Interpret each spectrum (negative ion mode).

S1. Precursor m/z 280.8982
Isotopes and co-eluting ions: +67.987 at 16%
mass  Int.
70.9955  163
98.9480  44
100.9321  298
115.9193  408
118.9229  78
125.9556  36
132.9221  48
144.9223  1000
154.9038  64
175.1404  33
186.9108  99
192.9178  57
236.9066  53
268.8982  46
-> Reads as inorganic or metal-containing ion. Confidence 0.80. tR 1648 s. Energy setting: 21.5.

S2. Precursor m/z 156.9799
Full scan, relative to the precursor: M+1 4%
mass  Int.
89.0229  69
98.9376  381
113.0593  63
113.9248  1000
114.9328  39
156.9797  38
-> Reads as inorganic or metal-containing ion. Confidence 0.80. tR 1649 s. Energy setting: 21.5.

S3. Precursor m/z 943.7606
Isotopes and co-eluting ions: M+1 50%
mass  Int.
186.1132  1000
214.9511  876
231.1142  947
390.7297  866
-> Best ion formula, uncertain: C58H103O9-. A better scan would help confirm this. Much of the strong signal is not assigned to this ion. tR 1649 s. Energy setting: 21.5.

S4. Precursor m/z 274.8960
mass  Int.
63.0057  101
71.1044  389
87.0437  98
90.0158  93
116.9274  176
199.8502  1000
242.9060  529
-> Reads as inorganic or metal-containing ion. Confidence 0.80. tR 1649 s. Energy setting: 21.5.

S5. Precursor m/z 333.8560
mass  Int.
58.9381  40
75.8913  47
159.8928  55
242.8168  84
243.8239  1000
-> Reads as inorganic or metal-containing ion. A better scan would help confirm this. Confidence 0.78. tR 1649 s. Energy setting: 21.5.

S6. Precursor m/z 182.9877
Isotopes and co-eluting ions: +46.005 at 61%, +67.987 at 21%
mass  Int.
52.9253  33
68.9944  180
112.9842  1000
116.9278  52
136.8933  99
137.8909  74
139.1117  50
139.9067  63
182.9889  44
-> Reads as inorganic or metal-containing ion. Confidence 0.80. tR 1649 s. Energy setting: 21.5.

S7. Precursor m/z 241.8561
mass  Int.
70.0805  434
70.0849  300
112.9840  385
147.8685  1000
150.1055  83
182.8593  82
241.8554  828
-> Reads as inorganic or metal-containing ion. Confidence 0.80. tR 1650 s. Energy setting: 21.5.

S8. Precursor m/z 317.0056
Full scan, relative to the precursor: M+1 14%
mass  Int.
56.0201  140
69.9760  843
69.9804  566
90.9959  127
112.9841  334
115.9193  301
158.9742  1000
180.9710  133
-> Reads as inorganic or metal-containing ion. Confidence 0.80. tR 1650 s. Energy setting: 21.5.

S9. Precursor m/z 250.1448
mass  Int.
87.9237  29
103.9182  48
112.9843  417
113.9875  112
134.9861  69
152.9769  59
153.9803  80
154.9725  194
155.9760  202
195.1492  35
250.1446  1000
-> Reads as inorganic or metal-containing ion. Confidence 0.80. The spectrum may be mixed. tR 1650 s. Energy setting: 21.5.

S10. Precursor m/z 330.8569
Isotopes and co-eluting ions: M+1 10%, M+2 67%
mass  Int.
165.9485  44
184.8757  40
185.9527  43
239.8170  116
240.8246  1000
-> Reads as inorganic or metal-containing ion. A better scan would help confirm this. Confidence 0.78. tR 1650 s. Energy setting: 21.5.

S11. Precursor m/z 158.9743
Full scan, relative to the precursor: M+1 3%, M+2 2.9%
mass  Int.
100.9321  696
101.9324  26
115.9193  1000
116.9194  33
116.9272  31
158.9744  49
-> Reads as inorganic or metal-containing ion. Confidence 0.80. tR 1650 s. Energy setting: 21.5.

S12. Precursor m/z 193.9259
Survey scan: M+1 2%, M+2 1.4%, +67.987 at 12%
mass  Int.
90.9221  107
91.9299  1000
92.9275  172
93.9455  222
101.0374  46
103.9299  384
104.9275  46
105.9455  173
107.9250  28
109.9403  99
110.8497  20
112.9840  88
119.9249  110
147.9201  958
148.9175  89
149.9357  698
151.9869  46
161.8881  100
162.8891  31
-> Reads as inorganic or metal-containing ion. Confidence 0.80. tR 1651 s. Energy setting: 21.5.

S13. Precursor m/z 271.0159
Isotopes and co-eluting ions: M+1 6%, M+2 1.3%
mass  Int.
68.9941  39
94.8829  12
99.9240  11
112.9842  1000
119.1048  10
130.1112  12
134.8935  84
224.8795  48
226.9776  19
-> Reads as inorganic or metal-containing ion. Confidence 0.80. tR 1651 s. Energy setting: 21.5.

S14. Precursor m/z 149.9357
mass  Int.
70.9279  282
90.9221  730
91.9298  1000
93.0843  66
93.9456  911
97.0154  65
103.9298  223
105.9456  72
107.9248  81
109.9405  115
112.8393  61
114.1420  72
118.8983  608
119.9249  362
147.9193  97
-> Reads as inorganic or metal-containing ion. Confidence 0.80. tR 1651 s. Energy setting: 21.5.

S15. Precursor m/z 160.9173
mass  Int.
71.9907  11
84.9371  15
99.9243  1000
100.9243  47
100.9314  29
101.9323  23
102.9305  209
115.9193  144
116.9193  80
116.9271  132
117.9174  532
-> Reads as inorganic or metal-containing ion. Confidence 0.80. The spectrum may be mixed. tR 1651 s. Energy setting: 21.5.

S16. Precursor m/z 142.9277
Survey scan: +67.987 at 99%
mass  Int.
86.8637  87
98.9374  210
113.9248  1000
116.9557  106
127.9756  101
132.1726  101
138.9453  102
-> Reads as inorganic or metal-containing ion. Confidence 0.65. tR 1651 s. Energy setting: 21.5.

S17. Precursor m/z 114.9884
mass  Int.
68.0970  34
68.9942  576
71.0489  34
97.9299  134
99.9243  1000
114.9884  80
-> Reads as inorganic or metal-containing ion. A better scan would help confirm this. Confidence 0.78. The spectrum may be mixed. tR 1651 s. Energy setting: 21.5.

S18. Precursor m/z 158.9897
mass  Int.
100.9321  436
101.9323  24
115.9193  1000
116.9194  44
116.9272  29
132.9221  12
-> Reads as inorganic or metal-containing ion. Confidence 0.80. The spectrum may be mixed. tR 1651 s. Energy setting: 21.5.

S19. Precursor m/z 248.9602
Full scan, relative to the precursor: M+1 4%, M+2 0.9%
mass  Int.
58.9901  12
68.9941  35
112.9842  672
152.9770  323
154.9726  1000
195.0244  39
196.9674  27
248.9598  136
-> Reads as inorganic or metal-containing ion. Confidence 0.80. tR 1652 s. Energy setting: 21.5.

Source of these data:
Sample origin: Solanum lycopersicum
Mass spectrometer: Thermo Q Exactive Plus Orbitrap
Run details: extract: isopropanol/chloroform/methanol lipid extraction; treatment: control (no waterlogging); material: roots; method: C30 reversed phase, negative mode; strain: Moneymaker; chromatography: Reversed phase; Thermo Accucore C30 (150 x 2.1mm,2.6um)
Study: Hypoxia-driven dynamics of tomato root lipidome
